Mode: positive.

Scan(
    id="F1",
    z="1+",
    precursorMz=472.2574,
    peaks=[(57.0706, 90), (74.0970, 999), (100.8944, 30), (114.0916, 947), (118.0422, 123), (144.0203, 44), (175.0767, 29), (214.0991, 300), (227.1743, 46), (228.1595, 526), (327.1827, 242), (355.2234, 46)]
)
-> Fragments with one fitting formula: 114.0916 C6H12NO+, 74.0970 C4H12N+. RT 6.4 min.

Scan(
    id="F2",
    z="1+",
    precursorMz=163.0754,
    peaks=[(80.9457, 83), (91.0548, 25), (98.9560, 25), (105.0339, 601, "C7H5O+ (C3H6O lost)"), (107.0859, 28), (115.0544, 54, "C9H7+ (CH4O2 lost)"), (116.9665, 87), (117.0702, 738, "C9H9+ (CH2O2 lost)"), (121.1016, 14), (135.0439, 16), (135.0803, 28), (139.9822, 229), (145.0648, 999, "C10H9O+ (H2O lost)"), (163.0754, 306, "C10H11O2+ precursor")]
)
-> Likely formula C10H10O2 ([M+H]+, ion C10H11O2+). RT 6.4 min.
Candidates for C10H10O2 [M+H]+, with the chance of each: Benzoylacetone, CC(=O)CC(=O)c1ccccc1 (6%) | 4-oxo-4-phenylbutanal, O=CCCC(=O)c1ccccc1 (3%) | Allyl benzoate, C=CCOC(=O)c1ccccc1 (3%) | none of these (88%)

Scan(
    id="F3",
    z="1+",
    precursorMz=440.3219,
    peaks=[(57.0342, 85, "C3H5O+"), (57.0705, 63, "C4H9+"), (59.0498, 999, "C3H7O+"), (69.0704, 23), (74.0970, 674), (97.0650, 37), (99.0808, 22), (114.0915, 58), (115.0757, 154, "C6H11O2+"), (117.0911, 193, "C6H13O2+"), (148.8311, 15), (175.1327, 32), (303.3333, 20), (391.7004, 14)]
)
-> Tentative composition C21H46NO8+. RT 6.4 min.

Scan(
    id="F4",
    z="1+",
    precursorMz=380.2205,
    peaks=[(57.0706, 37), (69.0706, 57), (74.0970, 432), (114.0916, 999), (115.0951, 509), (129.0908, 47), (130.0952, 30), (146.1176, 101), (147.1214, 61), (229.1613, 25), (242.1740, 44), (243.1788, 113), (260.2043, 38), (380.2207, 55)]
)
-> Fragments with one fitting formula: 146.1176 C7H16NO2+, 114.0916 C6H12NO+, 74.0970 C4H12N+, 69.0706 C5H9+. RT 6.4 min.

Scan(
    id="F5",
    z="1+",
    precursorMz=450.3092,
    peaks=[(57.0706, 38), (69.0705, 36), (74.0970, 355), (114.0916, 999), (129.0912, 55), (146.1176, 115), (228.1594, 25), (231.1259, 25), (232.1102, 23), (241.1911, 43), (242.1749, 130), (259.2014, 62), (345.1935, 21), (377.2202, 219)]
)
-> Fragments with one fitting formula: 146.1176 C7H16NO2+, 129.0912 C7H13O2+, 114.0916 C6H12NO+, 74.0970 C4H12N+. RT 6.4 min.

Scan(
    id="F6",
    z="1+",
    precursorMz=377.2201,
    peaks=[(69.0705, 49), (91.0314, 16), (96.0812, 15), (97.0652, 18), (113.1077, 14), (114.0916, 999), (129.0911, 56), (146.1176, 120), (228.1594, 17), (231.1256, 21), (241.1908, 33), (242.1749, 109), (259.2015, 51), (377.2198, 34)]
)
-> Fragments with one fitting formula: 146.1176 C7H16NO2+, 129.0911 C7H13O2+, 114.0916 C6H12NO+. Formula candidates: C17H34N2O5P+, score 0.28. RT 6.4 min.

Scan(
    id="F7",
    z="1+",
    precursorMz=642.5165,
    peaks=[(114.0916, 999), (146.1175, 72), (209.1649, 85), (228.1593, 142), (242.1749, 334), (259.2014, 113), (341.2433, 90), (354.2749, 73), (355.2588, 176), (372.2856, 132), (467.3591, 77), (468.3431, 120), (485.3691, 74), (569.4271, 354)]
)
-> Fragments with one fitting formula: 146.1175 C7H16NO2+, 114.0916 C6H12NO+. RT 6.4 min.

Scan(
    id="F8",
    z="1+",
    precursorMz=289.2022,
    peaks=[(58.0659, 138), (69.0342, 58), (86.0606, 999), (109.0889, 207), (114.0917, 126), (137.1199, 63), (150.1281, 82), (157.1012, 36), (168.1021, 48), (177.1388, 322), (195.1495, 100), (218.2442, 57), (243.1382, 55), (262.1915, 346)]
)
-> Precursor loses HCN to 262.1915. Fragments with one fitting formula: 150.1281 C10H16N+, 114.0917 C6H12NO+, 86.0606 C4H8NO+, 69.0342 C4H5O+. Formula candidates: C16H25N4O+, score 0.44. RT 6.4 min.

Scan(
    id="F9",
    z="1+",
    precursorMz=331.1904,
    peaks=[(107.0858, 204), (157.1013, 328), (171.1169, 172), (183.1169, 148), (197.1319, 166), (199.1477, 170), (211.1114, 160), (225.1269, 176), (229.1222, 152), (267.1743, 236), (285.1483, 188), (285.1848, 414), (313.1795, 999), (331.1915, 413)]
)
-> The ion is C20H27O4+. RT 6.5 min.

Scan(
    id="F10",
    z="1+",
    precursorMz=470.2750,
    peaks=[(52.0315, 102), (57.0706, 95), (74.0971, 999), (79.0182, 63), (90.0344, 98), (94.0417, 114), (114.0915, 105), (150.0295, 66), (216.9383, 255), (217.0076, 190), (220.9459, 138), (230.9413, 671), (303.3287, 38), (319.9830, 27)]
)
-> Fragments with one fitting formula: 114.0915 C6H12NO+, 90.0344 C6H4N+, 79.0182 C5H3O+, 74.0971 C4H12N+. RT 6.5 min.

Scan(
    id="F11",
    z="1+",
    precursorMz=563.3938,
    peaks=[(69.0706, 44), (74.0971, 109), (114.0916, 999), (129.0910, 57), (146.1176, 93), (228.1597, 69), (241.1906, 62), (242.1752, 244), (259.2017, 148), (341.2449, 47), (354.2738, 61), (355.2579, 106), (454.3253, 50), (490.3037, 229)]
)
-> Fragments with one fitting formula: 146.1176 C7H16NO2+, 129.0910 C7H13O2+, 114.0916 C6H12NO+, 74.0971 C4H12N+. RT 6.5 min.

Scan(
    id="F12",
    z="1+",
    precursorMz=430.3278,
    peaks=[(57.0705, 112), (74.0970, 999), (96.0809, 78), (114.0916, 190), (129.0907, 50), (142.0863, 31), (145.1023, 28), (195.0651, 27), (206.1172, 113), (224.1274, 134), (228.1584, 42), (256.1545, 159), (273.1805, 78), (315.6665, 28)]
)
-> Fragments with one fitting formula: 114.0916 C6H12NO+, 96.0809 C6H10N+, 74.0970 C4H12N+, 57.0705 C4H9+. Formula candidates: C22H44N3O5+, score 0.34. RT 6.5 min.

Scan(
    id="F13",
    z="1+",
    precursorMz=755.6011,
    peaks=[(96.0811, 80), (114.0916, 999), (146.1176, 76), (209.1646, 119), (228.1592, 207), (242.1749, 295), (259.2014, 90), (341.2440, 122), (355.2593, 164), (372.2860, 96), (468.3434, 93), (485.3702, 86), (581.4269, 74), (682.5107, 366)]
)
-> Fragments with one fitting formula: 146.1176 C7H16NO2+, 114.0916 C6H12NO+, 96.0811 C6H10N+. RT 6.5 min.

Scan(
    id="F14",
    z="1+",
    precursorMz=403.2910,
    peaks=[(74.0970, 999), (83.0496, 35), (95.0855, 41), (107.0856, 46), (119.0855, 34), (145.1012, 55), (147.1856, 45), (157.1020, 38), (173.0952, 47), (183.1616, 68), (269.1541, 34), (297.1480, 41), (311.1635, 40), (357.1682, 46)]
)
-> Fragments with one fitting formula: 145.1012 C11H13+, 74.0970 C4H12N+. RT 6.6 min.

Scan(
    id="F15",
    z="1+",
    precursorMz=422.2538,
    peaks=[(57.0706, 96, "C4H9+"), (74.0970, 999, "C4H12N+"), (107.0850, 17), (114.0917, 118, "C6H12NO+"), (168.9695, 14), (303.3151, 26), (419.4366, 16)]
)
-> The ion is C23H36NO6+. A better scan would help confirm this. RT 6.6 min.

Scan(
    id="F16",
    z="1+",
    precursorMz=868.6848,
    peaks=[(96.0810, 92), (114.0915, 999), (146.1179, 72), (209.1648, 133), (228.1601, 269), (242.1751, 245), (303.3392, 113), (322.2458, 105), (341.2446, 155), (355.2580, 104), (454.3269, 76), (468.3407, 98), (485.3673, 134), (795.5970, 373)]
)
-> Fragments with one fitting formula: 146.1179 C7H16NO2+, 114.0915 C6H12NO+, 96.0810 C6H10N+. RT 6.6 min.

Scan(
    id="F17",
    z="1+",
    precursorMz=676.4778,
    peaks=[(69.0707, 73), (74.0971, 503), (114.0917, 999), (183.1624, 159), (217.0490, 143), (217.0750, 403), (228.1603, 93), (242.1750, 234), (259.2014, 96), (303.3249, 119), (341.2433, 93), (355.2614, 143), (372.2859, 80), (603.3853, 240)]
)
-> Fragments with one fitting formula: 114.0917 C6H12NO+, 74.0971 C4H12N+. RT 6.6 min.

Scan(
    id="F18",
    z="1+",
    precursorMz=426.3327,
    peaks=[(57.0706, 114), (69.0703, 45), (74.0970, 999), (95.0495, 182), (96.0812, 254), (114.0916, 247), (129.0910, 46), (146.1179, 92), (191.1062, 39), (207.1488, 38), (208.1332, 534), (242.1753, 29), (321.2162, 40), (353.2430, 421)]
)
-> Fragments with one fitting formula: 146.1179 C7H16NO2+, 114.0916 C6H12NO+, 96.0812 C6H10N+, 95.0495 C6H7O+, 74.0970 C4H12N+. RT 6.6 min.

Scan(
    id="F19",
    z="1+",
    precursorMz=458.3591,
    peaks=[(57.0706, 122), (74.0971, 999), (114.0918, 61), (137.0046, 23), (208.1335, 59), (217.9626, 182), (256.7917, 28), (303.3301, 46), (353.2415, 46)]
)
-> Fragments with one fitting formula: 114.0918 C6H12NO+, 74.0971 C4H12N+. Formula candidates: C24H48N3O5+, score 0.18. RT 6.6 min.

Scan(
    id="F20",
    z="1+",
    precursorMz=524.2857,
    peaks=[(57.0705, 120, "C4H9+"), (74.0971, 999, "C4H12N+"), (75.1002, 21), (80.0184, 22), (114.0915, 55, "C6H12NO+"), (133.0998, 21), (218.2114, 126, "C12H28NO2+"), (303.3299, 30), (397.1428, 22)]
)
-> Tentative composition C27H42NO9+. A better scan would help confirm this. RT 6.7 min.

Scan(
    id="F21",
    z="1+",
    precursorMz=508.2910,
    peaks=[(52.9808, 18), (57.0707, 116, "C4H9+"), (74.0971, 999, "C4H12N+"), (114.0914, 61, "C6H12NO+"), (131.1580, 18), (220.1703, 37), (220.1947, 37), (355.1402, 19), (497.2852, 18)]
)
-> Tentative composition C27H42NO8+. A better scan would help confirm this. RT 6.7 min.

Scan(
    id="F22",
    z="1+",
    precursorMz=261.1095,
    peaks=[(145.1011, 89, "C11H13+"), (159.0804, 60, "C11H11O+"), (159.1168, 93, "C12H15+"), (173.0963, 103, "C12H13O+ (CH5NaO3 lost)"), (173.1325, 74), (187.1116, 91, "C13H15O+ (H3NaO3 lost)"), (201.0910, 59, "C13H13O2+ (H5NaO2 lost)"), (201.1269, 90), (215.1072, 93), (215.1430, 104), (218.8357, 57), (218.8608, 77), (243.1376, 69), (261.1099, 999, "C13H18NaO4+ precursor")]
)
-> Likely formula C13H18O4 ([M+Na]+, ion C13H18NaO4+). A better scan would help confirm this. RT 6.7 min.

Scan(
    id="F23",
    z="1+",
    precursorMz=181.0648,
    peaks=[(79.0553, 40), (93.0700, 63), (107.0857, 58), (111.0443, 64), (121.0650, 37), (121.1014, 119), (135.0806, 42), (135.1171, 35), (152.0622, 120, "C12H8+•"), (153.0699, 795, "C12H9+ (CO lost)"), (157.9339, 39), (157.9483, 84), (163.1118, 40), (181.0649, 999, "C13H9O+ precursor")]
)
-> The ion is C13H9O+. A better scan would help confirm this. RT 6.7 min.
Candidates, with the chance of each: Fluorenone, O=C1c2ccccc2-c2ccccc21 as [M+H]+ (25%) | 4-phenylbenzoic-acid, O=C(O)c1ccc(-c2ccccc2)cc1 as [M+H-H2O]+ (4%) | 2-phenylbenzoic acid, O=C(O)c1ccccc1-c1ccccc1 as [M+H-H2O]+ (3%) | Phenalen-1-one, O=C1C=Cc2cccc3cccc1c23 as [M+H]+ (3%) | none of these (65%)

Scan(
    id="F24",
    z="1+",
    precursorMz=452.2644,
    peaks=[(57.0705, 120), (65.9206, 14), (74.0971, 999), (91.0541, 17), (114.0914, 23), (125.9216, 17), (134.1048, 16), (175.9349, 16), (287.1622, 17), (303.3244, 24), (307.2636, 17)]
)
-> Fragments with one fitting formula: 74.0971 C4H12N+. Formula candidates: C24H38NO7+, score 0.64. RT 6.7 min.

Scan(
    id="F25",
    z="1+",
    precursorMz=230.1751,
    peaks=[(57.0707, 79, "C4H9+"), (69.0705, 331, "C5H9+"), (93.0702, 73, "C7H9+"), (97.0652, 150, "C6H9O+"), (107.0859, 120, "C8H11+"), (111.1173, 67, "C8H15+"), (114.0916, 787, "C6H12NO+"), (135.1169, 496, "C10H15+ (C2H9NO3 lost)"), (146.1174, 125, "C7H16NO2+ (C5H8O lost)"), (152.1435, 239, "C10H18N+ (C2H6O3 lost)"), (153.1274, 330, "C10H17O+ (C2H7NO2 lost)"), (163.1116, 80, "C11H15O+ (CH9NO2 lost)"), (170.1538, 91, "C10H20NO+ (C2H4O2 lost)"), (198.1489, 999, "C11H20NO2+ (CH4O lost)")]
)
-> Likely formula C12H23NO3 ([M+H]+, ion C12H24NO3+). RT 6.7 min.

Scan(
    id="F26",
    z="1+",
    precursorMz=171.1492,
    peaks=[(55.0550, 156, "C4H7+"), (69.0706, 224, "C5H9+"), (72.0450, 829, "C3H6NO+ (C6H13N lost)"), (81.0703, 77, "C6H9+ (C3H10N2O lost)"), (83.0860, 262, "C6H11+ (C3H8N2O lost)"), (89.0714, 999, "C3H9N2O+ (C6H10 lost)"), (97.1017, 87, "C7H13+ (C2H6N2O lost)"), (128.0623, 56), (139.1124, 104), (143.0856, 111), (147.9450, 81), (148.9772, 68), (156.0934, 211), (171.1491, 891, "C9H19N2O+ precursor")]
)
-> Likely formula C9H18N2O ([M+H]+, ion C9H19N2O+). RT 6.8 min.
Candidates for C9H18N2O [M+H]+, with the chance of each: 3-Cyclohexyl-1,1-dimethylurea, CN(C)C(=O)NC1CCCCC1 (48%) | none of these (52%)

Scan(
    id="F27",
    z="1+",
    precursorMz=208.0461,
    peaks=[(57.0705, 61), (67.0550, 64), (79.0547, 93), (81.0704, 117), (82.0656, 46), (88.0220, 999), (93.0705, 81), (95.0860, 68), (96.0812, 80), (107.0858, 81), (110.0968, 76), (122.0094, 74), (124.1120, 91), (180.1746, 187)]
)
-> Formula candidates: C7H14NO2S2+, score 0.55. Top candidate: [M+H]+ of C7H13NO2S2. Under C7H14NO2S2+: fragments: 122.0094 C3H8NS2+, 110.0968 C7H12N+, 96.0812 C6H10N+, 95.0860 C7H11+, 93.0705 C7H9+, 88.0220 C3H6NS+, 82.0656 C5H8N+, 81.0704 C6H9+, 79.0547 C6H7+, 67.0550 C5H7+, 57.0705 C4H9+. RT 6.8 min.

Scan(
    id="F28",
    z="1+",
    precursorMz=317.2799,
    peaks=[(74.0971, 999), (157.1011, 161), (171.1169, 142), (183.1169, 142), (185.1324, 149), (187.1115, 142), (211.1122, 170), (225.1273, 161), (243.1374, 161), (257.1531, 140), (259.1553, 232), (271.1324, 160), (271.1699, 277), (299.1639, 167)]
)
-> Fragments with one fitting formula: 74.0971 C4H12N+. RT 6.8 min.

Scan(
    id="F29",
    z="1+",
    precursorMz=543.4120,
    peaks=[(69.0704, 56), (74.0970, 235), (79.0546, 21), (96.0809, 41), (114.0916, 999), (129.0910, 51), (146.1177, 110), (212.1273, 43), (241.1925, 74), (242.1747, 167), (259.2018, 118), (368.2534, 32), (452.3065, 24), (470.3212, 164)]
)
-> Fragments with one fitting formula: 146.1177 C7H16NO2+, 129.0910 C7H13O2+, 114.0916 C6H12NO+, 74.0970 C4H12N+, 69.0704 C5H9+. Formula candidates: C28H55N4O6+, score 0.29. RT 6.8 min.

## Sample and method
Source given for the study: environmental samples
Mass spectrometer: Q Exactive
Method: LC-MS/MS positive mode, Q Exactive
Setting: CTD cast seawater
Material: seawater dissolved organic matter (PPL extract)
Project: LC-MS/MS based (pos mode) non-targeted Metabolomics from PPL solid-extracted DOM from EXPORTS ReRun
Tags: dom, EXPORTS, Marine Metabolomics
